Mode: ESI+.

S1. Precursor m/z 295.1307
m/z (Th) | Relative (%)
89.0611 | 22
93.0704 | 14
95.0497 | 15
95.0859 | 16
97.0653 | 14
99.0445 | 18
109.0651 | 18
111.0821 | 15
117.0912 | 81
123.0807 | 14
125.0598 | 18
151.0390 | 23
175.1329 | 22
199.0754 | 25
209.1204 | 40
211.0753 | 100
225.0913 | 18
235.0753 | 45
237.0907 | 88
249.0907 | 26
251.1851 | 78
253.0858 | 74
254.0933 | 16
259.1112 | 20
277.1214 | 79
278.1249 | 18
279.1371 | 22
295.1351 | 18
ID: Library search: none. Tentative formulas, best first: C11H23N2O5S+ (86% of fragment height). Top candidate: [M+H]+ of C11H22N2O5S. If C11H23N2O5S+: fragments: 277.1214 C11H21N2O4S+, 259.1112 C11H19N2O3S+, 253.0858 C8H17N2O5S+, 249.0907 C9H17N2O4S+, 237.0907 C8H17N2O4S+, 235.0753 C8H15N2O4S+, 225.0913 C7H17N2O4S+, 211.0753 C6H15N2O4S+, 209.1204 C9H21O3S+, 199.0754 C5H15N2O4S+, 175.1329 C9H19O3+, 151.0390 C8H7O3+, 125.0598 C7H9O2+, 117.0912 C6H13O2+, 109.0651 C7H9O+, 99.0445 C5H7O2+, 97.0653 C6H9O+, 95.0859 C7H11+, 95.0497 C6H7O+, 93.0704 C7H9+. Precursor loses H2O to 277.1214, 2 H2O to 259.1112. Observed at 2.5 min.

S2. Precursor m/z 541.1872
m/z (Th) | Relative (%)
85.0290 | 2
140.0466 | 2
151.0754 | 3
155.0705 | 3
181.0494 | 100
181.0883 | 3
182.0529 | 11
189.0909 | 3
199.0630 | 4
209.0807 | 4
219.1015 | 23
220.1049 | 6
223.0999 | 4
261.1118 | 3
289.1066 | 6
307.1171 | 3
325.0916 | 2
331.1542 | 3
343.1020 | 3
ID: Tentative composition C23H34NaO13+. This scan alone may not settle the call. Observed at 2.5 min.
Peak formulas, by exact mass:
  289.1066: C16H17O5+
  219.1015: C13H15O3+
  209.0807: C11H13O4+
  181.0494: C9H9O4+

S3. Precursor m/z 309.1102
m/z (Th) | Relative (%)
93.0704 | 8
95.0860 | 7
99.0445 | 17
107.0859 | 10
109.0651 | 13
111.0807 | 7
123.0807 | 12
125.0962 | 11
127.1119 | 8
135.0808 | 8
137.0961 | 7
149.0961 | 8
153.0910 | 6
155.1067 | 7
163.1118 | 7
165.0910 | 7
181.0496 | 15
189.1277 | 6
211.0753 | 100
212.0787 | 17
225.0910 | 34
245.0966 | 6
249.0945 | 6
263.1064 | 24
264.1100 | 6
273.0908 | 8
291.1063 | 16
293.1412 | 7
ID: Tentative composition C19H17O4+. Observed at 2.4 min.
Peak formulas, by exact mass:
  273.0908: C19H13O2+ (2 H2O lost)
  263.1064: C18H15O2+ (CH2O2 lost)
  245.0966: C18H13O+ (CH2O2 + H2O lost)
  225.0910: C15H13O2+ (C4H4O2 lost)
  211.0753: C14H11O2+ (C5H6O2 lost)
  181.0496: C9H9O4+
  111.0807: C7H11O+
  109.0651: C7H9O+
  107.0859: C8H11+
  99.0445: C5H7O2+
  95.0860: C7H11+
  93.0704: C7H9+
Structure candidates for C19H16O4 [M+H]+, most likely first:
  0.07 O=C1C=Cc2ccc(O)c(c2)-c2cc(ccc2O)CCC(=O)C1 (in silico)
  0.04 O=C1C=CC(=O)Cc2ccc(O)c(c2)-c2cc(ccc2O)CC1 (in silico)
  0.89 other

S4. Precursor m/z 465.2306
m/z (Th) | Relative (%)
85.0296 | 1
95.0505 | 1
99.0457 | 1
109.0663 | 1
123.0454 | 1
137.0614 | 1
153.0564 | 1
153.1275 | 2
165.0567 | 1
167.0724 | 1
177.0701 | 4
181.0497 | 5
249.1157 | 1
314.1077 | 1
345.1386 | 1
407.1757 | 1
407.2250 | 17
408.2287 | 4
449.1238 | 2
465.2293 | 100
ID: Ion C19H38NaO11+, likely [M+Na]+ of C19H38O11; structure open. This ion alone may not settle the call. Observed at 2.5 min.
Peak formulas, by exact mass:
  465.2293: C19H38NaO11+ precursor
  407.2250: C17H36NaO9+ (C2H2O2 lost)
  345.1386: C12H25O11+
  181.0497: C9H9O4+
  177.0701: C14H9+
  153.1275: C10H17O+

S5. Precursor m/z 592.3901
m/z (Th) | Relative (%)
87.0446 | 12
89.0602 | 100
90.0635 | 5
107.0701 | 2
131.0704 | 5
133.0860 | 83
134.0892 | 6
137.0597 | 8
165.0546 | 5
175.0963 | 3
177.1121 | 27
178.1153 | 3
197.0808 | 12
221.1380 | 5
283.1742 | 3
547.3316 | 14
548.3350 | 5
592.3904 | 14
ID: Ion C26H58NO13+, likely [M+NH4]+ of C26H54O13; structure open. Class: Organooxygen compounds. Observed at 2.4 min.
Peak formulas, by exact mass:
  592.3904: C26H58NO13+ precursor
  547.3316: C24H51O13+ (C2H7N lost)
  221.1380: C10H21O5+
  197.0808: C10H13O4+
  177.1121: C8H17O4+
  165.0546: C9H9O3+
  137.0597: C8H9O2+
  131.0704: C6H11O3+
  89.0602: C4H9O2+
  87.0446: C4H7O2+
Structure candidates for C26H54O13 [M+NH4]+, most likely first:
  0.43 CCOCCOCCOCCOCCOCCOCCOCCOCCOCCOCCOCCOCCO
  0.05 OCCOCCOCCOCCOCCOCCCCOCCOCCOCCOCCOCCOCCO
  0.52 other

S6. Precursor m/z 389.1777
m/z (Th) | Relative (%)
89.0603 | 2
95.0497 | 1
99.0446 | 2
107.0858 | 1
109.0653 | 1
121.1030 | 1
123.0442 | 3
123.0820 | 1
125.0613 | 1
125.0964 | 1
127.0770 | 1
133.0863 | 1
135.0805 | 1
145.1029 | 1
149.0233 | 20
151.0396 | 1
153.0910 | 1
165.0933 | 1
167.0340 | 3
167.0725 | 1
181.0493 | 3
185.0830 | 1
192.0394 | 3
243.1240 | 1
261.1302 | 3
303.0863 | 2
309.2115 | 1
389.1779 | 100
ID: Tentative composition C16H30NaO9+. This ion alone may not settle the call. Observed at 2.5 min.
Peak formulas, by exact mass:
  389.1779: C16H30NaO9+ precursor
  261.1302: C10H22NaO6+
  243.1240: C12H19O5+
  181.0493: C9H9O4+
  167.0340: C8H7O4+
  153.0910: C9H13O2+
  151.0396: C8H7O3+
  149.0233: C8H5O3+
  123.0442: C7H7O2+
  109.0653: C7H9O+
  107.0858: C8H11+
  99.0446: C5H7O2+
  95.0497: C6H7O+
  89.0603: C4H9O2+

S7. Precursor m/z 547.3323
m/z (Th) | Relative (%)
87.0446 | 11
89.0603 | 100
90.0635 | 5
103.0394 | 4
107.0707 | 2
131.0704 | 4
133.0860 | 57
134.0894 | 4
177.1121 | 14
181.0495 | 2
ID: Likely dodecaethylene glycol, OCCOCCOCCOCCOCCOCCOCCOCCOCCOCCOCCOCCO (C24H50O13, [M+H]+). Observed at 2.4 min.
Peak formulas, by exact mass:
  177.1121: C8H17O4+ from *CCOCCOCCOCCO
  89.0603: C4H9O2+ from *CCOCCO
  87.0446: C4H7O2+
Structure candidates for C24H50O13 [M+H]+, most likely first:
  0.84 dodecaethylene glycol, OCCOCCOCCOCCOCCOCCOCCOCCOCCOCCOCCOCCO
  0.16 other

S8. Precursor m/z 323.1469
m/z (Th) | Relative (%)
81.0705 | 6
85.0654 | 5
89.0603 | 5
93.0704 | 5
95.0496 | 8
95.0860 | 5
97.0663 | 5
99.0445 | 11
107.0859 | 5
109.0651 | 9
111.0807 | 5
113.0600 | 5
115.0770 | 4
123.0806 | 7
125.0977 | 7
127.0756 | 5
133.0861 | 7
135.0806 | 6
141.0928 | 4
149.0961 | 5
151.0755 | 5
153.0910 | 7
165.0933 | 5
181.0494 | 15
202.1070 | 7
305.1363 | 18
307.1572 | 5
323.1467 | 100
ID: Ion C15H24NaO6+, likely [M+Na]+ of C15H24O6; structure open. This scan alone may not settle the call. Observed at 2.5 min.
Peak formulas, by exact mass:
  323.1467: C15H24NaO6+ precursor
  305.1363: C15H22NaO5+ (H2O lost)
  181.0494: C9H9O4+
  153.0910: C9H13O2+
  151.0755: C9H11O2+
  149.0961: C10H13O+
  127.0756: C7H11O2+
  113.0600: C6H9O2+
  111.0807: C7H11O+
  109.0651: C7H9O+
  107.0859: C8H11+
  99.0445: C5H7O2+
  95.0860: C7H11+
  95.0496: C6H7O+
  93.0704: C7H9+
  89.0603: C4H9O2+
  85.0654: C5H9O+
  81.0705: C6H9+

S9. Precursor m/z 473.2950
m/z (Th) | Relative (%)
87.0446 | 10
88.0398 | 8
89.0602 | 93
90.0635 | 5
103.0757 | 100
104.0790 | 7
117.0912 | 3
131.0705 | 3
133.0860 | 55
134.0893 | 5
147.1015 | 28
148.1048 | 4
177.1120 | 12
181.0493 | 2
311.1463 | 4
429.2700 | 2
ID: [M+H]+ of C21H44O11; best candidate, uncertain: COCCOCCOCCOCCOCCOCCOCCOCCOCCOCCO. Class: Organooxygen compounds. Observed at 2.5 min.
Peak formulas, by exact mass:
  177.1120: C8H17O4+
  147.1015: C7H15O3+
  103.0757: C5H11O2+
  89.0602: C4H9O2+
  87.0446: C4H7O2+
Structure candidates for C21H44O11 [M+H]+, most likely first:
  0.61 COCCOCCOCCOCCOCCOCCOCCOCCOCCOCCO
  0.39 other

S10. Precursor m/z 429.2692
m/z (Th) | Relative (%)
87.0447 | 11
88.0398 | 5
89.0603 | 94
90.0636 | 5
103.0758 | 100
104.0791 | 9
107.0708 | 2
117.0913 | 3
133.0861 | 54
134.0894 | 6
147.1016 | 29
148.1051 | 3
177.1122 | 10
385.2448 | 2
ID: Likely nonaethylene glycol monomethyl ether, COCCOCCOCCOCCOCCOCCOCCOCCOCCO (C19H40O10, [M+H]+). Class: Organooxygen compounds. Observed at 2.4 min.
Peak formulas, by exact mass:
  177.1122: C8H17O4+
  147.1016: C7H15O3+ from *CCOCCOCCOC
  103.0758: C5H11O2+ from *CCOCCOC
  89.0603: C4H9O2+
  87.0447: C4H7O2+
Structure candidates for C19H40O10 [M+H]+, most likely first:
  0.76 nonaethylene glycol monomethyl ether, COCCOCCOCCOCCOCCOCCOCCOCCOCCO
  0.24 other

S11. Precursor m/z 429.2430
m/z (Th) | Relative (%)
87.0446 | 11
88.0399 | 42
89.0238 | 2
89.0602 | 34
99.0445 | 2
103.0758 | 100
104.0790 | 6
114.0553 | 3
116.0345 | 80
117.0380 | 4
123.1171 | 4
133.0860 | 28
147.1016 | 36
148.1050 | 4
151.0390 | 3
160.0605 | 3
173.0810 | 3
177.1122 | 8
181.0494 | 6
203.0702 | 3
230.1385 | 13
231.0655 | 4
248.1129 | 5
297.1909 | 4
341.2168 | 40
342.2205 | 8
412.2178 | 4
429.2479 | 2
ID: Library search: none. Tentative formulas, best first: C17H37N2O10+ (86% of fragment height). If C17H37N2O10+: main product ions: 412.2178 C17H34NO10+, 341.2168 C15H33O8+, 297.1909 C13H29O7+, 231.0655 C13H11O4+, 230.1385 C11H20NO4+, 181.0494 C9H9O4+, 177.1122 C8H17O4+, 147.1016 C7H15O3+, 123.1171 C9H15+, 116.0345 C4H6NO3+, 103.0758 C5H11O2+, 89.0602 C4H9O2+, 88.0399 C3H6NO2+, 87.0446 C4H7O2+. Observed at 2.5 min.

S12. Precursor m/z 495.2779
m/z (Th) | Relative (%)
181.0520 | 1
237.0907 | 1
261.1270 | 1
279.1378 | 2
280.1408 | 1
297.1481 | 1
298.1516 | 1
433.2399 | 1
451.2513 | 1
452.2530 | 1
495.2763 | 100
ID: Composition C21H44NaO11+; not identified further. This ion alone may not settle the call. Observed at 2.5 min.

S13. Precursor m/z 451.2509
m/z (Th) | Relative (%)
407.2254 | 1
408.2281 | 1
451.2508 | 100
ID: Tentative composition C19H40NaO10+. Observed at 2.4 min.
Peak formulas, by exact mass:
  451.2508: C19H40NaO10+ precursor
  407.2254: C17H36NaO9+ (C2H4O lost)
Structure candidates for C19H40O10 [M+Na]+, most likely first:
  0.41 nonaethylene glycol monomethyl ether, COCCOCCOCCOCCOCCOCCOCCOCCOCCO
  0.59 other

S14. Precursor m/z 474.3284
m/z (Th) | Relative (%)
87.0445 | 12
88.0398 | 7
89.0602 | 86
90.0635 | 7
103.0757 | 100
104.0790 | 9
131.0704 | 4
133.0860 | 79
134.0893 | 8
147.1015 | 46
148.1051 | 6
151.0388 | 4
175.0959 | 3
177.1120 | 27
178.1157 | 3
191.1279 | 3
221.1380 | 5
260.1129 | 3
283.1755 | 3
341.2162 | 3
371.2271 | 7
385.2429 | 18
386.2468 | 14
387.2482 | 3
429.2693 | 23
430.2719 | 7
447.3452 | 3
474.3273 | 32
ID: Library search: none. No formula scored well. Small ions: 147.1015 C7H15O3+, 103.0757 C5H11O2+, 89.0602 C4H9O2+, 88.0398 C3H6NO2+, 87.0445 C4H7O2+. Possible markers: 89.0602 (polyethylene glycol unit). Observed at 2.4 min.

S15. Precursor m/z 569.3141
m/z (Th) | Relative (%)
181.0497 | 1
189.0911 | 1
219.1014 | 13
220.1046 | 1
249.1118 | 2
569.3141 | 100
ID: Likely dodecaethylene glycol, OCCOCCOCCOCCOCCOCCOCCOCCOCCOCCOCCOCCO (C24H50O13, [M+Na]+). Class: Organooxygen compounds. This ion alone may not settle the call. Observed at 2.4 min.
Peak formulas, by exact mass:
  569.3141: C24H50NaO13+ precursor
  249.1118: C14H17O4+
  219.1014: C13H15O3+
  189.0911: C12H13O2+
  181.0497: C9H9O4+

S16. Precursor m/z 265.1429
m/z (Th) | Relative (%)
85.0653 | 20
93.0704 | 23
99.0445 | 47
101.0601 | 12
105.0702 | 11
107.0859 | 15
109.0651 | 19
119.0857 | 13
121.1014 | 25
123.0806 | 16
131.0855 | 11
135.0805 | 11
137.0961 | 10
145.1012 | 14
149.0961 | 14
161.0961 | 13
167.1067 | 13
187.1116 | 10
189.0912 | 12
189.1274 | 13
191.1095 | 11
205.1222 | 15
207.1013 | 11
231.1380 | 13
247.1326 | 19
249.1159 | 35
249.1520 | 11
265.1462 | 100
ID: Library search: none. No formula scored well. Precursor loses H2O to 247.1326, C2H4O2 to 205.1222, C6H10O4 to 119.0857. Small ions: 149.0961 C10H13O+, 145.1012 C11H13+, 137.0961 C9H13O+, 131.0855 C10H11+, 121.1014 C9H13+, 119.0857 C9H11+, 109.0651 C7H9O+, 107.0859 C8H11+, 105.0702 C8H9+, 101.0601 C5H9O2+, 99.0445 C5H7O2+, 93.0704 C7H9+, 85.0653 C5H9O+. Observed at 2.5 min.

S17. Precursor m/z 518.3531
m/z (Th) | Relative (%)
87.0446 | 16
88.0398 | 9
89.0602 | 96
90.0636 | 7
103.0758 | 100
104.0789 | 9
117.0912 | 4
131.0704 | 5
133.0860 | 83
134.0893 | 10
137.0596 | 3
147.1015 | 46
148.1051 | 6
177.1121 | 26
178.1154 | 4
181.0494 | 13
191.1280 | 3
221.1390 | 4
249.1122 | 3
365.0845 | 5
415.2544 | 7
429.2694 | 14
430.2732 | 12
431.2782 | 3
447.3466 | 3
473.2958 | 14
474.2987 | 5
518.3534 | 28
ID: Ion C23H52NO11+, likely [M+NH4]+ of C23H48O11; structure open. Class: Organooxygen compounds. This scan alone may not settle the call. Observed at 2.5 min.
Peak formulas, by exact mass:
  518.3534: C23H52NO11+ precursor
  473.2958: C21H45O11+ (C2H7N lost)
  429.2694: C19H41O10+ (C4H11NO lost)
  415.2544: C18H39O10+
  221.1390: C10H21O5+
  181.0494: C9H9O4+
  177.1121: C8H17O4+
  147.1015: C7H15O3+
  131.0704: C6H11O3+
  103.0758: C5H11O2+
  89.0602: C4H9O2+
  87.0446: C4H7O2+

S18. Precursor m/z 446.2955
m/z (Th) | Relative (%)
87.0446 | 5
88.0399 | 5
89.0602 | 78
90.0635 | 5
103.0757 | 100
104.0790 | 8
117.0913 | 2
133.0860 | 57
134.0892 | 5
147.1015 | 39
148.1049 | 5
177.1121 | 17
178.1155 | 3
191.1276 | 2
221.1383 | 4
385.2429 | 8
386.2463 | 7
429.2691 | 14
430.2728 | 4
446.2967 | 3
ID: Likely nonaethylene glycol monomethyl ether, COCCOCCOCCOCCOCCOCCOCCOCCOCCO (C19H40O10, [M+NH4]+). Class: Organooxygen compounds. Observed at 2.4 min.
Peak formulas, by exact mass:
  446.2967: C19H44NO10+ precursor
  429.2691: C19H41O10+ (NH3 lost)
  385.2429: C17H37O9+ (C2H7NO lost)
  177.1121: C8H17O4+
  147.1015: C7H15O3+ from *CCOCCOCCOC
  103.0757: C5H11O2+ from *CCOCCOC
  89.0602: C4H9O2+
  87.0446: C4H7O2+
Structure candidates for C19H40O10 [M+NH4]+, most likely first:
  0.73 nonaethylene glycol monomethyl ether, COCCOCCOCCOCCOCCOCCOCCOCCOCCO
  0.27 other

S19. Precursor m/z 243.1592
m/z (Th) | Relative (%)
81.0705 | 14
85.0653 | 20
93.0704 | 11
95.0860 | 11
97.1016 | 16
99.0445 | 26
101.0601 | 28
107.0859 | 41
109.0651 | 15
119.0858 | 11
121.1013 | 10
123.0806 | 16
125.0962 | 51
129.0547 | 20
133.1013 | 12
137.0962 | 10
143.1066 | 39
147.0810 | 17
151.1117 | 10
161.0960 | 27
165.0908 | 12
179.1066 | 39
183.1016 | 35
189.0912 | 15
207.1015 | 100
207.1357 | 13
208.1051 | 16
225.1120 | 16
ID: Ion C13H23O4+, likely [M+H]+ of C13H22O4; structure open. Observed at 2.5 min.
Peak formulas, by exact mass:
  183.1016: C10H15O3+ (C3H8O lost)
  179.1066: C11H15O2+ (C2H8O2 lost)
  165.0908: C10H13O2+ (C3H10O2 lost)
  161.0960: C11H13O+ (C2H10O3 lost)
  151.1117: C10H15O+ (C3H8O3 lost)
  147.0810: C10H11O+ (C3H12O3 lost)
  143.1066: C8H15O2+
  137.0962: C9H13O+
  129.0547: C6H9O3+
  121.1013: C9H13+
  119.0858: C9H11+
  109.0651: C7H9O+
  107.0859: C8H11+
  101.0601: C5H9O2+
  99.0445: C5H7O2+
  97.1016: C7H13+
  95.0860: C7H11+
  93.0704: C7H9+
  85.0653: C5H9O+
  81.0705: C6H9+

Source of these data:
Listed for the study as a whole: Homo sapiens, environmental samples
Instrument: Orbitrap (Q-Exactive)
Preparation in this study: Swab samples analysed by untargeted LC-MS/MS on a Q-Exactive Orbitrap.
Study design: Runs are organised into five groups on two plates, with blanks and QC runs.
Material: swab
